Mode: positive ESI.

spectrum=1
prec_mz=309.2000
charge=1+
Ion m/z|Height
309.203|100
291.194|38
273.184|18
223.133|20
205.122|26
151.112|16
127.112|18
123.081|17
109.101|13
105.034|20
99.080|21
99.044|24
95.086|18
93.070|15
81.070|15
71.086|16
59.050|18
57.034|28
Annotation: Small ions: 109.101 C8H13+, 95.086 C7H11+, 93.070 C7H9+, 81.070 C6H9+, 71.086 C5H11+, 59.050 C3H7O+, 57.034 C3H5O+. Elutes at 3.0 min.

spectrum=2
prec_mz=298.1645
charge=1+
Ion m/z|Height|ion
263.164|43|
163.075|32|C10H11O2+
155.107|60|C9H15O2+
149.060|100|C9H9O2+
137.096|37|C9H13O+
125.096|60|C8H13O+
119.086|45|C9H11+
111.081|57|C7H11O+
109.101|47|C8H13+
107.086|71|C8H11+
105.034|51|C7H5O+
99.080|38|C6H11O+
95.086|84|C7H11+
93.070|45|C7H9+
87.044|66|C4H7O2+
83.049|32|C5H7O+
81.070|42|C6H9+
71.049|31|C4H7O+
Annotation: C15H24NO5+; most likely C15H20O5 as [M+NH4]+. No structure assigned. Estimated probability 0.76. Elutes at 3.1 min.

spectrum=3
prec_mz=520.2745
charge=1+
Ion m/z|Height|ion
492.405|56|
175.112|60|C12H15O+
149.096|50|C10H13O+
143.107|50|C8H15O2+
133.102|59|C10H13+
125.096|100|C8H13O+
117.070|53|C9H9+
109.101|56|C8H13+
109.065|48|C7H9O+
107.086|79|C8H11+
99.044|45|C5H7O2+
95.049|62|C6H7O+
93.070|60|C7H9+
89.060|50|C4H9O2+
83.049|55|C5H7O+
81.070|42|C6H9+
71.050|44|C4H7O+
59.050|77|C3H7O+
Annotation: Ion formula probably C24H42NO11+. The call may need more than this one scan. Estimated probability 0.61. Elutes at 3.1 min.

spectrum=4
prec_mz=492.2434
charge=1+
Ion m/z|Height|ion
355.176|8|C18H27O7+
295.154|8|C16H23O5+
235.133|21|C14H19O3+
176.115|11|
175.112|79|C12H15O+
157.101|26|C12H13+
147.081|5|C10H11O+
142.078|5|
133.101|24|C10H13+
131.086|20|C10H11+
129.070|10|C10H9+
121.065|7|C8H9O+
118.073|9|
117.070|100|C9H9+
105.070|10|C8H9+
95.049|44|C6H7O+
93.070|5|C7H9+
91.054|13|C7H7+
Annotation: C22H38NO11+; most likely C22H34O11 as [M+NH4]+. No structure assigned. Estimated probability 0.89. Elutes at 3.1 min.

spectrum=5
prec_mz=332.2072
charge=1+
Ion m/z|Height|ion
277.216|32|
149.060|54|C9H9O2+
135.117|22|C10H15+
121.101|28|C9H13+
109.101|34|C8H13+
109.065|23|C7H9O+
107.086|34|C8H11+
95.086|60|C7H11+
95.049|19|C6H7O+
93.070|36|C7H9+
83.049|41|C5H7O+
81.070|58|C6H9+
79.054|24|C6H7+
73.029|41|C3H5O2+
69.070|20|C5H9+
67.055|31|C5H7+
59.050|100|C3H7O+
55.055|39|C4H7+
Annotation: Ion formula probably C16H30NO6+. A better scan would help confirm this. Estimated probability 0.57. Elutes at 2.9 min.

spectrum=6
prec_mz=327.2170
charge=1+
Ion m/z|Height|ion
291.195|67|C18H27O3+ (loss of 2 H2O)
223.133|63|C13H19O3+
205.123|62|
157.123|33|C9H17O2+
153.091|40|C9H13O2+
151.112|42|C10H15O+
149.060|80|C9H9O2+
135.081|33|C9H11O+
133.086|35|
125.096|43|C8H13O+
107.086|48|C8H11+
99.081|40|C6H11O+
99.044|54|C5H7O2+
95.086|44|C7H11+
93.070|50|C7H9+
89.060|61|
71.086|35|C5H11+
59.050|100|C3H7O+
Annotation: The ion is C18H31O5+. A better scan would help confirm this. Estimated probability 0.97. Elutes at 3.0 min.

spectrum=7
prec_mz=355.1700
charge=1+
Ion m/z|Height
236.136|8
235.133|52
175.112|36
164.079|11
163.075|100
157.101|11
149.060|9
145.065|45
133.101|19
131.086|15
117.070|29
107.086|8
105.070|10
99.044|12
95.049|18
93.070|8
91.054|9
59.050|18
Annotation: Small ions: 157.101 C12H13+, 133.101 C10H13+, 131.086 C10H11+, 117.070 C9H9+, 107.086 C8H11+, 105.070 C8H9+, 93.070 C7H9+, 91.054 C7H7+, 59.050 C3H7O+. Elutes at 3.1 min.

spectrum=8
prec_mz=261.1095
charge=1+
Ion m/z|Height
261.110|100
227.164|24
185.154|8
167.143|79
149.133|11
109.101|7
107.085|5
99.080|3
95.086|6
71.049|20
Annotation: Ion formula probably C13H18NaO4+. The call may need more than this one scan. Elutes at 3.1 min.

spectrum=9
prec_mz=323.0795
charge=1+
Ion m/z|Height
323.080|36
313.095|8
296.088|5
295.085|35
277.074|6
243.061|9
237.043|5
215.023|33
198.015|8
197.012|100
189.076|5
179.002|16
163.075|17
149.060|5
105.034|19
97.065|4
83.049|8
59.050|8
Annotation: Likely metal adduct ion. A better scan would help confirm this. Estimated probability 0.63. Elutes at 3.0 min.

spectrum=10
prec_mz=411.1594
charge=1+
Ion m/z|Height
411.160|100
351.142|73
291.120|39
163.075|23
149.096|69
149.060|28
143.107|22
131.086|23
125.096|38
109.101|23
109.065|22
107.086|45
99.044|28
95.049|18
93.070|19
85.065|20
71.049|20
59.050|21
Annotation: Small ions: 131.086 C10H11+, 109.101 C8H13+, 107.086 C8H11+, 93.070 C7H9+, 59.050 C3H7O+. Ranked ion formulas (unconfirmed): C15H27N2O11+ (100% of fragment height). Elutes at 2.9 min.

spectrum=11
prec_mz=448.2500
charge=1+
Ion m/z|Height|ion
414.220|11|
413.217|37|C21H33O8+ (loss of H2O + NH3)
245.138|25|C12H21O5+
243.123|19|C12H19O5+
228.132|13|
227.128|100|C12H19O4+
189.112|24|C9H17O4+
187.097|13|C9H15O4+
171.102|7|C9H15O3+
169.086|6|C9H13O3+
151.076|9|C9H11O2+
141.091|10|C8H13O2+
125.096|26|C8H13O+
123.081|37|C8H11O+
107.086|7|C8H11+
97.102|14|
95.087|10|
81.071|11|
Annotation: Ion formula probably C21H38NO9+. Elutes at 2.9 min.

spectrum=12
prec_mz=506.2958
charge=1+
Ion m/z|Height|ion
471.259|33|C24H39O9+ (loss of H2O + NH3)
453.248|15|C24H37O8+ (loss of 2 H2O + NH3)
283.154|28|C15H23O5+
265.143|54|C15H21O4+
251.125|15|
245.138|51|C12H21O5+
227.128|100|C12H19O4+
191.106|20|C12H15O2+
189.112|28|C9H17O4+
163.112|36|C11H15O+
145.101|17|C11H13+
135.117|19|C10H15+
125.096|43|C8H13O+
121.101|21|C9H13+
107.086|22|C8H11+
97.101|24|C7H13+
93.070|16|C7H9+
81.070|15|C6H9+
Annotation: Ion formula probably C24H44NO10+. Estimated probability 0.88. Elutes at 3.0 min.

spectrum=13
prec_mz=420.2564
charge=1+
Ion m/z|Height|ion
386.226|19|
385.222|75|C20H33O7+ (loss of H2O + NH3)
245.138|53|C12H21O5+
231.122|14|C11H19O5+
229.143|20|C12H21O4+
228.132|14|
227.128|100|C12H19O4+
215.128|58|C11H19O4+
213.112|27|C11H17O4+
189.112|49|C9H17O4+
159.101|17|C8H15O3+
125.096|54|C8H13O+
109.101|23|C8H13+
107.086|16|C8H11+
97.101|31|C7H13+
95.086|81|C7H11+
83.086|18|C6H11+
67.055|17|C5H7+
Annotation: Ion formula probably C20H38NO8+. Elutes at 3.1 min.

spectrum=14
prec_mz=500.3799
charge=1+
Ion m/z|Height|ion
233.175|5|C12H25O4+
175.133|15|C9H19O3+
117.091|38|C6H13O2+
59.050|100|C3H7O+
57.034|6|C3H5O+
Annotation: Likely PPG (8), CC(O)COC(C)COC(C)COC(C)COC(C)COC(C)COC(C)COC(C)CO (C24H50O9, [M+NH4]+). Estimated probability 0.72. Elutes at 3.1 min.
Chance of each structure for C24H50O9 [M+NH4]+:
  PPG (8), CC(O)COC(C)COC(C)COC(C)COC(C)COC(C)COC(C)COC(C)CO, p=72%
  CC(O)COC(C)COC(C)COC(C)COCC(C)OCC(C)OCC(C)OCC(C)O, p=6%
  none of these, p=22%

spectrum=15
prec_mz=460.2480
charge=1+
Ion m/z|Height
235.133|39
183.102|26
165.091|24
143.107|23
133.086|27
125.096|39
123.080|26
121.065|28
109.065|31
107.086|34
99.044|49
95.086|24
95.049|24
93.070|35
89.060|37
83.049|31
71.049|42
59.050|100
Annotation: Small ions: 107.086 C8H11+, 95.086 C7H11+, 93.070 C7H9+, 89.060 C4H9O2+, 71.049 C4H7O+, 59.050 C3H7O+. Commonly read as 89.060 (polyethylene glycol unit), though other structures fit. Ranked ion formulas (unconfirmed): C21H38N3O6S+ (100% of fragment height). Elutes at 3.1 min.

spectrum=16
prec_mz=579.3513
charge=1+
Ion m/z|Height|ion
579.351|100|precursor
521.308|14|
464.272|6|
463.267|29|C24H40NaO7+
437.251|10|
379.208|9|C19H32NaO6+
377.231|7|
363.216|7|
263.129|10|C15H19O4+
203.107|45|C13H15O2+
185.096|13|C13H13O+
157.101|27|C12H13+
143.086|42|C11H11+
129.070|9|C10H9+
125.096|6|C8H13O+
117.070|13|C9H9+
93.070|7|C7H9+
59.050|7|C3H7O+
Annotation: Ion formula probably C30H52NaO9+. Estimated probability 0.59. Elutes at 3.0 min.

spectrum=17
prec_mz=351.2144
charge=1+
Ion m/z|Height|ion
351.215|100|precursor
333.205|4|C18H30NaO4+ (loss of H2O)
149.060|19|C9H9O2+
135.117|5|C10H15+
125.096|4|C8H13O+
123.080|4|C8H11O+
113.096|4|C7H13O+
111.081|4|C7H11O+
109.101|4|C8H13+
109.065|6|C7H9O+
107.085|7|C8H11+
105.034|10|C7H5O+
99.044|5|C5H7O2+
95.086|9|C7H11+
95.049|4|C6H7O+
93.070|7|C7H9+
81.070|10|C6H9+
71.049|4|C4H7O+
Annotation: Ion formula probably C18H32NaO5+. Estimated probability 0.56. Elutes at 3.1 min.

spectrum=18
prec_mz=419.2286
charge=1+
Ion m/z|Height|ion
402.221|13|
401.217|56|C20H33O8+ (loss of H2O)
383.207|20|C20H31O7+ (loss of 2 H2O)
245.138|43|C12H21O5+
231.123|40|C11H19O5+
227.128|100|C12H19O4+
213.112|94|C11H17O4+
189.112|58|C9H17O4+
175.097|58|C8H15O4+
157.086|24|C8H13O3+
149.060|52|C9H9O2+
125.096|69|C8H13O+
111.081|43|C7H11O+
107.086|17|C8H11+
97.101|47|C7H13+
83.086|74|C6H11+
59.050|14|C3H7O+
55.055|19|C4H7+
Annotation: Ion formula probably C20H35O9+. Elutes at 2.9 min.

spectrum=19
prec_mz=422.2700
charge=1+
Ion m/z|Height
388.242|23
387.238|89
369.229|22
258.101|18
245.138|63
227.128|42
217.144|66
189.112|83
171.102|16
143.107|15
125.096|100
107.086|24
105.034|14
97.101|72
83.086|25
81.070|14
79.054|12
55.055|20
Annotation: Small ions: 107.086 C8H11+, 97.101 C7H13+, 83.086 C6H11+, 81.070 C6H9+, 79.054 C6H7+, 55.055 C4H7+. Elutes at 3.0 min.

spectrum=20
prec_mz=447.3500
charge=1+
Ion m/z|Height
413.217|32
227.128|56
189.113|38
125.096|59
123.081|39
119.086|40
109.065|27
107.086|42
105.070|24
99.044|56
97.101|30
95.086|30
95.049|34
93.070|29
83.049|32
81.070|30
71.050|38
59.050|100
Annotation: Small ions: 119.086 C9H11+, 107.086 C8H11+, 105.070 C8H9+, 97.101 C7H13+, 95.086 C7H11+, 93.070 C7H9+, 81.070 C6H9+, 71.050 C4H7O+, 59.050 C3H7O+. Ranked ion formulas (unconfirmed): C25H51O4S+ (95% of fragment height). Elutes at 3.0 min.

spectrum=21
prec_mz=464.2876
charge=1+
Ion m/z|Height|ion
429.248|91|C22H37O8+ (loss of H2O + NH3)
323.080|76|
245.138|54|C12H21O5+
227.128|55|C12H19O4+
189.112|75|C9H17O4+
149.060|55|C9H9O2+
147.080|35|C10H11O+
139.112|36|C9H15O+
125.096|100|C8H13O+
123.042|34|
121.101|39|C9H13+
107.086|56|C8H11+
97.101|52|C7H13+
95.086|35|C7H11+
93.070|35|C7H9+
81.070|40|C6H9+
71.049|37|C4H7O+
59.050|91|C3H7O+
Annotation: Ion formula probably C22H42NO9+. Elutes at 3.0 min.

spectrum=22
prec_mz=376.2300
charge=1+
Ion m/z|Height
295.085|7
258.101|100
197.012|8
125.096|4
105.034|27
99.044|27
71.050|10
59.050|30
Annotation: Ion formula probably C18H34NO7+. A better scan would help confirm this. Much of the strong signal is not assigned to this ion. Elutes at 2.9 min.

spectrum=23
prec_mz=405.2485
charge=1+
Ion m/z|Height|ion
388.242|17|
387.238|62|C20H35O7+ (loss of H2O)
369.228|18|C20H33O6+ (loss of 2 H2O)
245.138|38|C12H21O5+
227.128|38|C12H19O4+
217.144|36|C11H21O4+
189.112|67|C9H17O4+
171.102|21|C9H15O3+
153.091|11|C9H13O2+
149.096|26|C10H13O+
143.107|15|C8H15O2+
125.096|100|C8H13O+
107.086|30|C8H11+
97.101|79|C7H13+
83.086|22|C6H11+
79.054|15|C6H7+
67.055|11|C5H7+
55.055|22|C4H7+
Annotation: Ion formula probably C20H37O8+. Elutes at 3.0 min.

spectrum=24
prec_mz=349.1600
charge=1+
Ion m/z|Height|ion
349.162|100|precursor
277.216|13|
189.112|9|C9H17O4+
173.117|52|C9H17O3+
155.107|21|C9H15O2+
149.060|39|C9H9O2+
135.117|10|C10H15+
125.096|16|C8H13O+
109.101|26|C8H13+
109.065|9|C7H9O+
107.086|12|C8H11+
105.034|20|C7H5O+
99.044|10|C5H7O2+
95.086|16|C7H11+
93.070|13|C7H9+
81.070|16|C6H9+
71.049|9|C4H7O+
67.055|16|C5H7+
Annotation: Ion formula probably C17H26NaO6+. Estimated probability 0.51. Elutes at 3.0 min.
Chance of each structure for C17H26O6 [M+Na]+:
  2-[2-[2-(2-ethoxyethoxy)ethoxy]ethoxy]ethyl benzoate, CCOCCOCCOCCOCCOC(=O)c1ccccc1, p=49%
  none of these, p=51%

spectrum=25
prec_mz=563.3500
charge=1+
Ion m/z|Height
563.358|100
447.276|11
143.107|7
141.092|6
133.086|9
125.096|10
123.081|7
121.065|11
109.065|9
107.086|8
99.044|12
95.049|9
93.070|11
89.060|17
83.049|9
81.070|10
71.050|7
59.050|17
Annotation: Small ions: 141.092 C8H13O2+, 133.086 C6H13O3+, 123.081 C8H11O+, 107.086 C8H11+, 93.070 C7H9+, 89.060 C4H9O2+, 81.070 C6H9+, 71.050 C4H7O+, 59.050 C3H7O+. Commonly read as 133.086 (polyethylene glycol unit), 89.060 (polyethylene glycol unit), though other structures fit. Elutes at 3.0 min.

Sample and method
Mass spectrometer: Q Exactive
Sample: method: C18 reverse phase, positive ESI, Q Exactive; run type: medium control; extract: ethanol-water (9:1)
